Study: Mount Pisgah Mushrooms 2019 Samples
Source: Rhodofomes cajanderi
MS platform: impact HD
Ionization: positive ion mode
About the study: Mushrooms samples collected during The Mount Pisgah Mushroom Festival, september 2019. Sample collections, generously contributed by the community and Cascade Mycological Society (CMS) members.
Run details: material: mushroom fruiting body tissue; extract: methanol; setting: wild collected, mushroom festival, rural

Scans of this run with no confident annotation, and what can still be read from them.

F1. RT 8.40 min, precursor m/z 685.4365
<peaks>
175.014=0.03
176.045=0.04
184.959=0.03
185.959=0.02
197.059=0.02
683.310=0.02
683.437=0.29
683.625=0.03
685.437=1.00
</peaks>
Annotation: Best ion formula, uncertain: C42H63NaO4P+. This ion alone may not settle the call.

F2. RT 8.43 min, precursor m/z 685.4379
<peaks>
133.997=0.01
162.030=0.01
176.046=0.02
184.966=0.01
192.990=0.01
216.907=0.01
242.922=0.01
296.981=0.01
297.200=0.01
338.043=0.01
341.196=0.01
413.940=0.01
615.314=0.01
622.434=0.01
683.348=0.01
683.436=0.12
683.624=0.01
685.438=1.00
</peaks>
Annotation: Best ion formula, uncertain: C42H63NaO4P+. This ion alone may not settle the call.

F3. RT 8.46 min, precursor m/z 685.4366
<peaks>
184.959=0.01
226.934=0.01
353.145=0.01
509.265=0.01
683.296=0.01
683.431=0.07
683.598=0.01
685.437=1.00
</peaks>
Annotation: The ion is C42H63NaO4P+. This ion alone may not settle the call.

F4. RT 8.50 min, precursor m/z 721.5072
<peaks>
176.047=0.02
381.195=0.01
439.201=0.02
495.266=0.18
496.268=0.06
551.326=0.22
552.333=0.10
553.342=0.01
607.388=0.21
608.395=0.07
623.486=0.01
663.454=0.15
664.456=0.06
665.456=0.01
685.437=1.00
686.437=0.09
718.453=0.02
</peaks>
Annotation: Best ion formula, uncertain: C44H70N2O4P+. This ion alone may not settle the call. Some main peaks are unassigned, so the spectrum may be mixed.

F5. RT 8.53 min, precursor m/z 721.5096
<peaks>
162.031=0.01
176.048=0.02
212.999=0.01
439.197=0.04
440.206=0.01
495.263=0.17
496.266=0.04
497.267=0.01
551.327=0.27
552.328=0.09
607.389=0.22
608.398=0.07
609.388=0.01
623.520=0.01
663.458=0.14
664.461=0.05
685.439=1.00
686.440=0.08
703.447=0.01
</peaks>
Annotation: Best ion formula, uncertain: C44H70N2O4P+. This ion alone may not settle the call. Some main peaks are unassigned, so the spectrum may be mixed.

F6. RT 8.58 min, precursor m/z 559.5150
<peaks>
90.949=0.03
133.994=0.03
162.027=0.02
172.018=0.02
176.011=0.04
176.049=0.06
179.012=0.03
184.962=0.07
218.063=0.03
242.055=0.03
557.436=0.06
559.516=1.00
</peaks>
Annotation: Reads as inorganic or metal-containing ion. A better scan would help confirm this. (p = 0.78)

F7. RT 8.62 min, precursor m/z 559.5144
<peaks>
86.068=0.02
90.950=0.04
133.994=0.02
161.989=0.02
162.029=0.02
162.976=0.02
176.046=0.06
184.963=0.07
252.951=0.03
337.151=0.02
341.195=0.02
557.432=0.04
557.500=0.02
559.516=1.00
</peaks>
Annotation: Reads as inorganic or metal-containing ion. A better scan would help confirm this. (p = 0.66)

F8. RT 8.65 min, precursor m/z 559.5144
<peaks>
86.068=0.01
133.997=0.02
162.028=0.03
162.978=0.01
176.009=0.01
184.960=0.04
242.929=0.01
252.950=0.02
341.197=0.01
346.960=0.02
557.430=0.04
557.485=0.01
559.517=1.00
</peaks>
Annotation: Reads as inorganic or metal-containing ion. A better scan would help confirm this. (p = 0.63)

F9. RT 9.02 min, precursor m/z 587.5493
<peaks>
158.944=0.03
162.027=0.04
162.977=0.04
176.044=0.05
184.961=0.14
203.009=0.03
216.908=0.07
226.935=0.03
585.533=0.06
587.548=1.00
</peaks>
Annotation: Reads as inorganic or metal-containing ion. (p = 0.65)

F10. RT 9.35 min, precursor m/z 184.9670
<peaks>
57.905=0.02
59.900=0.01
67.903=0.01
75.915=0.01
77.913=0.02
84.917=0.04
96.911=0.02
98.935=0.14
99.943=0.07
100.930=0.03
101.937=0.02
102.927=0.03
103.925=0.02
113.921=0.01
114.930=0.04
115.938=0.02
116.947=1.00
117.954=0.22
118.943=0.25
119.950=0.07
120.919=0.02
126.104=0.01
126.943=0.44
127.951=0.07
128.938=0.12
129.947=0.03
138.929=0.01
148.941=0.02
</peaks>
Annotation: Reads as inorganic or metal-containing ion. (p = 0.80)

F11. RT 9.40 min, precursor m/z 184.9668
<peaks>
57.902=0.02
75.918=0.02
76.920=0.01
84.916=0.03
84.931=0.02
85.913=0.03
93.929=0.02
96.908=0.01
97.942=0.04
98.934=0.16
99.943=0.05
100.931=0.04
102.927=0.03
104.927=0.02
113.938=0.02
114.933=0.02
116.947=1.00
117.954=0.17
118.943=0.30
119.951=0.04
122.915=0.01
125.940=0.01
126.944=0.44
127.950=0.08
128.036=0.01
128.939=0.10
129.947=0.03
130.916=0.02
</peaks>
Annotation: Reads as inorganic or metal-containing ion. (p = 0.80)

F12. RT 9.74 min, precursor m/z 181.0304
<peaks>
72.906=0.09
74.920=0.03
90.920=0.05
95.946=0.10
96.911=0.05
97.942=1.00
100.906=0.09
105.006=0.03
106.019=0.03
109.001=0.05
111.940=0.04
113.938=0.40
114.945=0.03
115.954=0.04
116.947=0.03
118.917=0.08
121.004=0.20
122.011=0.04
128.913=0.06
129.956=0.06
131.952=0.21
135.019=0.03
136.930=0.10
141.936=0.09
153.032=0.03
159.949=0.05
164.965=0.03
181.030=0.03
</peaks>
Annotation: Reads as inorganic or metal-containing ion. (p = 0.80)

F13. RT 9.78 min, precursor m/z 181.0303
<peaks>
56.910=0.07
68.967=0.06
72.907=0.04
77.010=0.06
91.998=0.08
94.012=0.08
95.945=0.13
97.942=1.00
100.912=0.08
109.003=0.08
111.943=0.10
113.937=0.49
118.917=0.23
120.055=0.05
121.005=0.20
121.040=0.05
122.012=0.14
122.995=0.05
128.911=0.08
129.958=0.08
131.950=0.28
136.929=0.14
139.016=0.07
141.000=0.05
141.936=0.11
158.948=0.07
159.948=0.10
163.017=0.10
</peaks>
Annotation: Reads as inorganic or metal-containing ion. (p = 0.80)

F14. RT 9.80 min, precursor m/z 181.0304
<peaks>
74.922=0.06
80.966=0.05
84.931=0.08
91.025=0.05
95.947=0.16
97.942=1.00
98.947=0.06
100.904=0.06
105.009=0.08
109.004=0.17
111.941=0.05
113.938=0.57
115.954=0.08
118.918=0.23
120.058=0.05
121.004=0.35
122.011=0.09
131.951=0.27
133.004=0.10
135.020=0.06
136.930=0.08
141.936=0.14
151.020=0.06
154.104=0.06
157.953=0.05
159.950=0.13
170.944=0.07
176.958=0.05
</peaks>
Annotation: Reads as inorganic or metal-containing ion. (p = 0.80)
